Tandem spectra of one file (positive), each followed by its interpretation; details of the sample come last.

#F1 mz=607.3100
(180.1020 : 100) = C10H14NO2+
(301.1541 : 40) = C17H21N2O3+
(303.1696 : 39) = C17H23N2O3+
(166.0864 : 24) = C9H12NO2+
(305.1493 : 22) = C16H21N2O4+
(287.1384 : 18) = C16H19N2O3+
(124.0758 : 10) = C7H10NO+
(125.0963 : 5)
(291.1691 : 5) = C16H23N2O3+
(148.0756 : 5) = C9H10NO+
(607.3092 : 5) = precursor
(227.1280 : 4)
(245.1294 : 4)
(303.1350 : 3)
(302.1578 : 3)
(109.0649 : 3)
(107.0857 : 3)
(81.0700 : 3)
(95.0857 : 2)
(168.1017 : 2)
(95.0492 : 2)
(123.0807 : 2)
(257.1285 : 2)
(99.0439 : 2)
(181.1053 : 2)
(189.1126 : 2)
Assignment: Ion formula probably C33H43N4O7+. Class: Tetrapyrroles and derivatives. RT 228 s.

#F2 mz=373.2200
(83.0857 : 100) = C6H11+
(175.0967 : 90) = C8H15O4+ (loss of C11H18O3)
(125.0962 : 69)
(189.1122 : 54) = C9H17O4+ (loss of C10H16O3)
(97.1013 : 54) = C7H13+
(111.0805 : 53) = C7H11O+
(55.0548 : 32) = C4H7+
(129.0910 : 30) = C7H13O2+
(157.0861 : 29) = C8H13O3+
(107.0856 : 24) = C8H11+
(373.2212 : 22) = precursor
(139.0755 : 21) = C8H11O2+
(81.0701 : 19) = C6H9+
(69.0703 : 18) = C5H9+
(95.0856 : 16) = C7H11+
(93.0700 : 15) = C7H9+
(67.0546 : 14) = C5H7+
(79.0545 : 13) = C6H7+
(121.1012 : 12)
(153.0912 : 11) = C9H13O2+
(143.1066 : 11) = C8H15O2+
(123.0805 : 11)
(109.1012 : 11) = C8H13+
(171.1018 : 10) = C9H15O3+
(135.0806 : 10)
(149.0963 : 10)
(355.2123 : 10) = C19H31O6+ (loss of H2O)
(99.0441 : 10) = C5H7O2+
Assignment: Ion formula probably C19H33O7+. This scan alone may not settle the call. RT 230 s.

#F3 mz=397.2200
(125.0962 : 100)
(189.1122 : 79) = C9H17O4+
(97.1013 : 72) = C7H13+
(245.1170 : 60)
(397.2220 : 59) = precursor
(175.0391 : 47) = C10H7O3+
(227.1279 : 42) = C12H19O4+ (loss of C7H15NaO3)
(107.0856 : 32) = C8H11+
(99.0441 : 26) = C5H7O2+
(153.0911 : 23) = C9H13O2+
(67.0546 : 23) = C5H7+
(171.1018 : 20) = C9H15O3+
(83.0857 : 20) = C6H11+
(245.1389 : 18) = C12H21O5+ (loss of C7H13NaO2)
(55.0548 : 18) = C4H7+
(327.0859 : 18)
(135.0805 : 16)
(79.0545 : 15) = C6H7+
(81.0701 : 14) = C6H9+
(93.0700 : 14) = C7H9+
(109.1012 : 14) = C8H13+
(209.1172 : 10) = C12H17O3+ (loss of C7H17NaO4)
(123.0441 : 10) = C7H7O2+
(95.0856 : 10) = C7H11+
(127.1118 : 9) = C8H15O+
(151.0390 : 9) = C8H7O3+
(163.0390 : 8) = C9H7O3+
(69.0339 : 7) = C4H5O+
Assignment: Ion formula probably C19H34NaO7+. This ion alone may not settle the call. RT 236 s.

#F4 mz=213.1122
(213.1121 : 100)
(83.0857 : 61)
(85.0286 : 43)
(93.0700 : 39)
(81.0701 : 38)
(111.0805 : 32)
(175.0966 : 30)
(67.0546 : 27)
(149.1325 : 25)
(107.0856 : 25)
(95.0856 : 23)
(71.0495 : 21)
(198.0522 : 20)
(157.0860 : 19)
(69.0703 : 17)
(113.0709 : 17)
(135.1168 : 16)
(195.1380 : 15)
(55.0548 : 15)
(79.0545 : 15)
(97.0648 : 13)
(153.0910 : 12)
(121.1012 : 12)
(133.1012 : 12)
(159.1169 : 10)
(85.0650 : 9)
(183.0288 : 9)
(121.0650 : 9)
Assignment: Neutral losses: C2H4O2 to 153.0910, C5H8O4 to 81.0701, C6H10O4 to 67.0546. By mass alone: 159.1169 C12H15+, 135.1168 C10H15+, 121.0650 C8H9O+, 107.0856 C8H11+, 95.0856 C7H11+, 93.0700 C7H9+, 85.0650 C5H9O+, 85.0286 C4H5O2+, 83.0857 C6H11+, 81.0701 C6H9+, 79.0545 C6H7+, 71.0495 C4H7O+, 69.0703 C5H9+, 67.0546 C5H7+, 55.0548 C4H7+. No formula scored well. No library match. RT 228 s.

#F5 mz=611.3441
(168.1021 : 100) = C9H14NO2+
(293.1857 : 54) = C16H25N2O3+
(150.0915 : 34) = C9H12NO+
(180.1020 : 32) = C10H14NO2+
(275.1753 : 19) = C16H23N2O2+
(108.0808 : 13) = C7H10N+
(181.1055 : 11)
(305.1489 : 6) = C16H21N2O4+
(288.1419 : 6)
(306.1525 : 5)
(287.1389 : 5) = C16H19N2O3+
(126.0914 : 5) = C7H12NO+
(169.1055 : 4)
(233.1655 : 4)
(166.0863 : 4)
(294.1888 : 3)
(303.1698 : 2)
(302.1577 : 2)
(83.0857 : 2)
(194.0816 : 2)
(301.1537 : 2)
Assignment: Ion formula probably C33H47N4O7+. Class: Tetrapyrroles and derivatives. RT 231 s.

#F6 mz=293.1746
(168.1021 : 100)
(107.0856 : 95) = C8H11+ (loss of C9H14O4)
(275.2000 : 95)
(95.0856 : 95) = C7H11+ (loss of C10H14O4)
(293.1733 : 95) = precursor
(99.0442 : 85) = C5H7O2+ (loss of C12H18O2)
(151.1119 : 81) = C10H15O+ (loss of C7H10O3)
(93.0700 : 78) = C7H9+
(149.0963 : 72)
(125.0599 : 69) = C7H9O2+ (loss of C10H16O2)
(81.0701 : 63) = C6H9+
(133.1013 : 63)
(71.0495 : 63) = C4H7O+
(135.0805 : 60)
(163.1119 : 60) = C11H15O+ (loss of C6H10O3)
(119.0856 : 59) = C9H11+ (loss of C8H14O4)
(123.0805 : 57)
(109.0649 : 57) = C7H9O+ (loss of C10H16O3)
(109.1013 : 56) = C8H13+ (loss of C9H12O4)
(134.0964 : 55)
(147.1167 : 47) = C11H15+ (loss of C6H10O4)
(95.0492 : 46) = C6H7O+ (loss of C11H18O3)
(121.1012 : 46)
(153.0911 : 45) = C9H13O2+ (loss of C8H12O2)
(105.0700 : 44) = C8H9+ (loss of C9H16O4)
(108.0809 : 43)
(67.0546 : 43) = C5H7+
(125.0962 : 41)
Assignment: Ion formula C17H25O4+; adduct and structure open. RT 231 s.

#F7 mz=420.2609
(227.1280 : 100) = C12H19O4+ (loss of C8H19NO4)
(95.0856 : 95) = C7H11+
(385.2225 : 74) = C20H33O7+ (loss of H2O + NH3)
(245.1384 : 44) = C12H21O5+ (loss of C8H17NO3)
(125.0962 : 36)
(189.1122 : 33) = C9H17O4+
(215.1279 : 26) = C11H19O4+
(97.1013 : 22) = C7H13+
(123.0805 : 15)
(233.1172 : 15)
(109.1013 : 14) = C8H13+
(213.1122 : 12) = C11H17O4+
(83.0857 : 12) = C6H11+
(107.0856 : 10) = C8H11+
(141.0911 : 9) = C8H13O2+
(81.0701 : 8) = C6H9+
(159.1018 : 8) = C8H15O3+
(67.0546 : 7) = C5H7+
(171.1019 : 7) = C9H15O3+
(93.0700 : 7) = C7H9+
(386.2256 : 7)
(111.0806 : 7) = C7H11O+
(135.0805 : 6)
(231.1223 : 6) = C11H19O5+ (loss of C9H19NO3)
(229.1435 : 6) = C12H21O4+ (loss of C8H17NO4)
(55.0548 : 5) = C4H7+
(97.0648 : 5) = C6H9O+
(228.1314 : 5)
Assignment: Ion formula probably C20H38NO8+. RT 233 s.

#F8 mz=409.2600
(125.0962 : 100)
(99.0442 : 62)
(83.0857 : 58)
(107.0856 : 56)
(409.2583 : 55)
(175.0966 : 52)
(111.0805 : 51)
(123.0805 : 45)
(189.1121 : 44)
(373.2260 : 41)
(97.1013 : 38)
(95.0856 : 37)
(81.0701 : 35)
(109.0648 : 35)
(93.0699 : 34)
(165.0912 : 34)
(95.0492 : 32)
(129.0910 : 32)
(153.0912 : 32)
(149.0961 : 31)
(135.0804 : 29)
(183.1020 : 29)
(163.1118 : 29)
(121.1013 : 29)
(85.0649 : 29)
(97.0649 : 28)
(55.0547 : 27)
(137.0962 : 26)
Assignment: Formula candidates: C23H37O6+ (score 0.65, explains 95%). Assuming C23H37O6+: main product ions: 189.1121 C9H17O4+, 183.1020 C10H15O3+, 175.0966 C8H15O4+, 165.0912 C10H13O2+, 163.1118 C11H15O+, 153.0912 C9H13O2+, 137.0962 C9H13O+, 129.0910 C7H13O2+, 111.0805 C7H11O+, 109.0648 C7H9O+, 107.0856 C8H11+, 99.0442 C5H7O2+, 97.1013 C7H13+, 97.0649 C6H9O+, 95.0856 C7H11+, 95.0492 C6H7O+, 93.0699 C7H9+, 85.0649 C5H9O+, 83.0857 C6H11+, 81.0701 C6H9+, 55.0547 C4H7+. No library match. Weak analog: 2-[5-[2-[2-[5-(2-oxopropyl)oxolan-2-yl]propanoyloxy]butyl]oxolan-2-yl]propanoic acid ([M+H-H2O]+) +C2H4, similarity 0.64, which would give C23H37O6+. RT 228 s.

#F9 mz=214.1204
(214.1200 : 100) = precursor
(196.2058 : 74)
(149.0124 : 73)
(95.0857 : 68) = C7H11+ (loss of C5H6NNaO)
(83.0858 : 53) = C6H11+ (loss of C6H6NNaO)
(81.0700 : 43) = C6H9+ (loss of C6H8NNaO)
(109.1014 : 39) = C8H13+ (loss of C4H4NNaO)
(93.0700 : 39) = C7H9+ (loss of C5H8NNaO)
(99.0806 : 37) = C6H11O+ (loss of C6H6NNa)
(71.0859 : 34) = C5H11+ (loss of C7H6NNaO)
(69.0703 : 31) = C5H9+ (loss of C7H8NNaO)
(167.0228 : 31)
(67.0546 : 31) = C5H7+ (loss of C7H10NNaO)
(57.0704 : 30) = C4H9+ (loss of C8H8NNaO)
(198.0518 : 30)
(55.0548 : 30) = C4H7+ (loss of C8H10NNaO)
(113.0961 : 28) = C7H13O+ (loss of C5H4NNa)
(107.0855 : 26) = C8H11+ (loss of C4H6NNaO)
(135.1166 : 25) = C10H15+ (loss of C2H2NNaO)
(85.0650 : 25) = C5H9O+ (loss of C7H8NNa)
(111.0804 : 23) = C7H11O+ (loss of C5H6NNa)
(125.0601 : 22)
(56.9653 : 22)
(149.0959 : 21)
(85.1015 : 21) = C6H13+ (loss of C6H4NNaO)
(153.0907 : 21)
(149.1328 : 20) = C11H17+ (loss of CNNaO)
(175.0974 : 19)
Assignment: Ion formula probably C12H17NNaO+. This ion alone may not settle the call. RT 232 s.

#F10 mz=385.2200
(95.0856 : 100) = C7H11+
(125.0962 : 39)
(99.0442 : 32) = C5H7O2+
(97.1013 : 29) = C7H13+
(107.0856 : 23) = C8H11+
(123.0805 : 23)
(97.0649 : 23) = C6H9O+
(349.1989 : 23)
(385.2193 : 23) = precursor
(189.1122 : 21) = C9H17O4+ (loss of C11H16O3)
(275.2006 : 20) = C18H27O2+ (loss of C2H6O5)
(109.1013 : 19) = C8H13+
(83.0858 : 18) = C6H11+
(227.1278 : 18) = C12H19O4+ (loss of C8H14O3)
(93.0700 : 17) = C7H9+
(149.0963 : 17)
(141.0911 : 16) = C8H13O2+
(81.0701 : 16) = C6H9+
(133.1013 : 15)
(111.0807 : 14) = C7H11O+
(183.1017 : 14) = C10H15O3+
(85.0650 : 14) = C5H9O+
(99.0805 : 14) = C6H11O+
(121.1013 : 13)
(67.0546 : 13) = C5H7+
(109.0650 : 13) = C7H9O+
(55.0548 : 12) = C4H7+
(163.1120 : 12) = C11H15O+
Assignment: Ion formula probably C20H33O7+. This ion alone may not settle the call. RT 234 s.

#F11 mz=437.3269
(365.2843 : 100) = C26H37O+ (loss of H8O4)
(95.0856 : 93) = C7H11+
(383.2949 : 89) = C26H39O2+ (loss of 3 H2O)
(401.3055 : 67) = C26H41O3+ (loss of 2 H2O)
(213.1640 : 59) = C16H21+
(113.0962 : 47) = C7H13O+
(125.0962 : 40)
(107.0856 : 40) = C8H11+
(109.1012 : 36) = C8H13+
(231.1743 : 35) = C16H23O+
(227.1275 : 33) = C12H19O4+
(347.2736 : 31) = C26H35+ (loss of H10O5)
(81.0701 : 30) = C6H9+
(93.0699 : 30) = C7H9+
(83.0857 : 30) = C6H11+
(121.1012 : 29)
(147.1170 : 28) = C11H15+
(111.0805 : 27) = C7H11O+
(119.0856 : 27) = C9H11+
(133.1012 : 27)
(145.1012 : 27) = C11H13+
(213.1116 : 25) = C11H17O4+
(401.2186 : 24)
(239.1796 : 23) = C18H23+ (loss of C8H22O5)
(159.1169 : 22) = C12H15+
(157.1009 : 21) = C12H13+
(97.1012 : 21) = C7H13+
(149.0963 : 21)
Assignment: C26H45O5+; most likely C26H44O5 as [M+H]+. No structure assigned. Class: Steroids and steroid derivatives. RT 231 s.

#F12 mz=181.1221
(181.1223 : 100) = precursor
(135.1168 : 23) = C10H15+ (loss of CH2O2)
(163.1118 : 18) = C11H15O+ (loss of H2O)
(121.1012 : 13)
(107.0856 : 13) = C8H11+ (loss of C3H6O2)
(56.9653 : 7)
(93.0700 : 7) = C7H9+ (loss of C4H8O2)
(95.0856 : 7) = C7H11+ (loss of C4H6O2)
(145.1013 : 6) = C11H13+ (loss of 2 H2O)
(135.0806 : 5)
(139.0754 : 5) = C8H11O2+ (loss of C3H6)
(121.0649 : 4) = C8H9O+ (loss of C3H8O)
(163.0755 : 4)
(162.0914 : 3)
(99.0441 : 3) = C5H7O2+ (loss of C6H10)
(81.0701 : 3) = C6H9+ (loss of C5H8O2)
(123.0805 : 3)
(116.0019 : 3)
(134.0963 : 3)
(97.9915 : 3)
(95.0493 : 3) = C6H7O+ (loss of C5H10O)
(79.0544 : 2) = C6H7+ (loss of C5H10O2)
(125.0596 : 2) = C7H9O2+ (loss of C4H8)
(109.1013 : 2) = C8H13+ (loss of C3H4O2)
(97.0648 : 2) = C6H9O+ (loss of C5H8O)
(67.0546 : 2) = C5H7+ (loss of C6H10O2)
(119.0857 : 2) = C9H11+ (loss of C2H6O2)
(111.0441 : 2) = C6H7O2+ (loss of C5H10)
Assignment: [M+H]+ of C11H16O2, probably Dihydroactinidiolide, CC1(C)CCCC2(C)OC(=O)C=C12. Class: Benzofurans. RT 232 s.
Ranked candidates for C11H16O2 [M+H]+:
  Dihydroactinidiolide, CC1(C)CCCC2(C)OC(=O)C=C12 0.80
  something else 0.20

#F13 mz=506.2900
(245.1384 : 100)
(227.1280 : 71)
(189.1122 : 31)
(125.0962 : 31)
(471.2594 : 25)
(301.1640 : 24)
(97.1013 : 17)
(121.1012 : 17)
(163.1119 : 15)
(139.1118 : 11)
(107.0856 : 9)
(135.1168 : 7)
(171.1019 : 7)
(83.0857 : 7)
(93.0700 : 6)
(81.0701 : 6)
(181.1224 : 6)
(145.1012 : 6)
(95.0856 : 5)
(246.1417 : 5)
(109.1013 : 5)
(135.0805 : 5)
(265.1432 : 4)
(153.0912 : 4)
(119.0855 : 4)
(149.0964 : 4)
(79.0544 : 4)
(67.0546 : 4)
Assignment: By mass alone: 171.1019 C9H15O3+, 145.1012 C11H13+, 135.1168 C10H15+, 107.0856 C8H11+, 97.1013 C7H13+, 95.0856 C7H11+, 93.0700 C7H9+, 83.0857 C6H11+, 81.0701 C6H9+. No formula scored well. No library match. RT 236 s.

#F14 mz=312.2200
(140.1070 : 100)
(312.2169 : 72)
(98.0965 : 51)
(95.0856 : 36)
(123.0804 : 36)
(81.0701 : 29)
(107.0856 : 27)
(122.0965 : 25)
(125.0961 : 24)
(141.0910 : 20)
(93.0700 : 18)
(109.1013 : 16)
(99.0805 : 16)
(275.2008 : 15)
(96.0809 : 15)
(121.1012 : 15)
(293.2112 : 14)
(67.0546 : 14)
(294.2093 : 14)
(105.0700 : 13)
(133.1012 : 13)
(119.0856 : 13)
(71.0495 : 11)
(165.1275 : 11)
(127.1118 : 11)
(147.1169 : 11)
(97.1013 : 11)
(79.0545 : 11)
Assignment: Neutral losses: H2O to 294.2093. By mass alone: 147.1169 C11H15+, 122.0965 C8H12N+, 119.0856 C9H11+, 109.1013 C8H13+, 107.0856 C8H11+, 105.0700 C8H9+, 98.0965 C6H12N+, 97.1013 C7H13+, 96.0809 C6H10N+, 95.0856 C7H11+, 93.0700 C7H9+, 81.0701 C6H9+, 79.0545 C6H7+, 71.0495 C4H7O+, 67.0546 C5H7+. No formula scored well. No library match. RT 227 s.

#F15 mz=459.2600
(133.1012 : 100)
(125.0962 : 77)
(97.1012 : 53) = C7H13+
(151.1119 : 47) = C10H15O+
(189.1122 : 43) = C9H17O4+
(107.0856 : 40) = C8H11+
(109.1013 : 38) = C8H13+
(227.1279 : 37) = C12H19O4+
(215.1277 : 26) = C11H19O4+
(179.1067 : 25) = C11H15O2+
(161.0963 : 25) = C11H13O+
(83.0857 : 24) = C6H11+
(81.0701 : 23) = C6H9+
(91.0543 : 21) = C7H7+
(95.0856 : 21) = C7H11+
(67.0546 : 20) = C5H7+
(93.0700 : 20) = C7H9+
(99.0441 : 19) = C5H7O2+
(55.0548 : 17) = C4H7+
(253.1431 : 17) = C14H21O4+
(119.0855 : 16) = C9H11+
(245.1378 : 15) = C12H21O5+
(271.1534 : 15) = C14H23O5+ (loss of C9H16O4)
(111.0804 : 14) = C7H11O+
(123.0804 : 14)
(105.0700 : 14) = C8H9+
(135.0804 : 14)
(153.0910 : 14) = C9H13O2+
Assignment: Ion formula probably C23H39O9+. RT 230 s.

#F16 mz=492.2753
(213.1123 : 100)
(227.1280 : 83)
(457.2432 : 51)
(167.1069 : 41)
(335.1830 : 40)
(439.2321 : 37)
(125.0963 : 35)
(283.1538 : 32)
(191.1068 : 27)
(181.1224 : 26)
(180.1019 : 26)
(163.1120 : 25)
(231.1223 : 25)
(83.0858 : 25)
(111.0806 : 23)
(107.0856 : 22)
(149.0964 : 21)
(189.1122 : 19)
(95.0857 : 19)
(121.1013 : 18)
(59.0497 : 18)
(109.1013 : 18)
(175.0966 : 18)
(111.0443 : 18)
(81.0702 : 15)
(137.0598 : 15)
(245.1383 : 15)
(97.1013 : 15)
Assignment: By mass alone: 163.1120 C11H15O+, 111.0806 C7H11O+, 111.0443 C6H7O2+, 109.1013 C8H13+, 107.0856 C8H11+, 97.1013 C7H13+, 95.0857 C7H11+, 83.0858 C6H11+, 81.0702 C6H9+, 59.0497 C3H7O+. Formula candidates: C27H42NO5S+ (score 0.14, explains 94%). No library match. RT 233 s.

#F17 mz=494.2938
(227.1280 : 100) = C12H19O4+
(133.1012 : 71)
(125.0962 : 62)
(459.2593 : 60) = C23H39O9+ (loss of H2O + NH3)
(245.1383 : 52) = C12H21O5+
(151.1119 : 47) = C10H15O+
(189.1123 : 45) = C9H17O4+
(253.1435 : 33) = C14H21O4+
(441.2485 : 33) = C23H37O8+ (loss of 2 H2O + NH3)
(271.1538 : 32) = C14H23O5+
(97.1013 : 30) = C7H13+
(215.1280 : 30) = C11H19O4+
(109.1013 : 25) = C8H13+
(289.1640 : 24) = C14H25O6+
(107.0856 : 24) = C8H11+
(179.1068 : 24) = C11H15O2+
(161.0962 : 19) = C11H13O+
(83.0857 : 14) = C6H11+
(93.0699 : 12) = C7H9+
(81.0701 : 12) = C6H9+
(171.1021 : 11) = C9H15O3+
(67.0547 : 11) = C5H7+
(169.1225 : 11) = C10H17O2+
(91.0544 : 11) = C7H7+
(149.0962 : 11)
(135.0805 : 11)
(95.0856 : 10) = C7H11+
(99.0441 : 10) = C5H7O2+
Assignment: Ion formula probably C23H44NO10+. RT 230 s.

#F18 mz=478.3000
(59.0497 : 100) = C3H7O+
(227.1279 : 24) = C12H19O4+
(443.2653 : 20) = C23H39O8+ (loss of H2O + NH3)
(125.0961 : 19)
(181.1224 : 14) = C11H17O2+
(83.0494 : 14) = C5H7O+
(191.1068 : 14) = C12H15O2+
(425.2537 : 13) = C23H37O7+ (loss of 2 H2O + NH3)
(163.1119 : 12) = C11H15O+
(107.0856 : 12) = C8H11+
(55.0548 : 11) = C4H7+
(217.1434 : 10) = C11H21O4+
(283.1535 : 10)
(97.1013 : 9) = C7H13+
(95.0856 : 8) = C7H11+
(93.0700 : 8) = C7H9+
(99.0441 : 8) = C5H7O2+
(101.0599 : 8) = C5H9O2+
(81.0701 : 8) = C6H9+
(109.1013 : 8) = C8H13+
(121.1013 : 7)
(245.1371 : 7)
(123.0807 : 7)
(189.1123 : 7) = C9H17O4+
(67.0546 : 7) = C5H7+
(83.0857 : 6) = C6H11+
(109.0649 : 6) = C7H9O+
(149.0962 : 6)
Assignment: C23H44NO9+; most likely C23H40O9 as [M+NH4]+. No structure assigned. RT 235 s.

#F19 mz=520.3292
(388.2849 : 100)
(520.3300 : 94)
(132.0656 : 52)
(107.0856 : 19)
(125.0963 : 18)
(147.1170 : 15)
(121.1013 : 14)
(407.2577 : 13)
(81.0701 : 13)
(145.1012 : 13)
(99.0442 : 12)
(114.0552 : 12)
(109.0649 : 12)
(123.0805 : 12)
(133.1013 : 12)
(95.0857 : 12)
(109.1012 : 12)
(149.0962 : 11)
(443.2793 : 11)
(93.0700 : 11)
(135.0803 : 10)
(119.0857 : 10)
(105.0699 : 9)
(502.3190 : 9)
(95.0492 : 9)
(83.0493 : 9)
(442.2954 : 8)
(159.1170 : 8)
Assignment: Formula candidates: C29H46NO7+ (score 0.65, explains 100%). Assuming C29H46NO7+: assigned ions: 502.3190 C29H44NO6+, 443.2793 C27H39O5+, 442.2954 C27H40NO4+, 407.2577 C27H35O3+, 388.2849 C24H38NO3+, 159.1170 C12H15+, 147.1170 C11H15+, 145.1012 C11H13+, 132.0656 C5H10NO3+, 119.0857 C9H11+, 114.0552 C5H8NO2+, 109.1012 C8H13+, 109.0649 C7H9O+, 107.0856 C8H11+, 105.0699 C8H9+, 99.0442 C5H7O2+, 95.0857 C7H11+, 95.0492 C6H7O+, 93.0700 C7H9+, 83.0493 C5H7O+, 81.0701 C6H9+. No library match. RT 233 s.

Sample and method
Source: Homo sapiens
Acquired on: Q Exactive
Study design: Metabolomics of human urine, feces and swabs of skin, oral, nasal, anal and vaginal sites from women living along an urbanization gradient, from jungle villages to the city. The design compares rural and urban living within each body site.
Method: C18 positive ESI, Q Exactive
Material: feces
Clinical group: healthy
Extract: ethanol-water (9:1)
Data set: Amerindians UrbanizationGradient
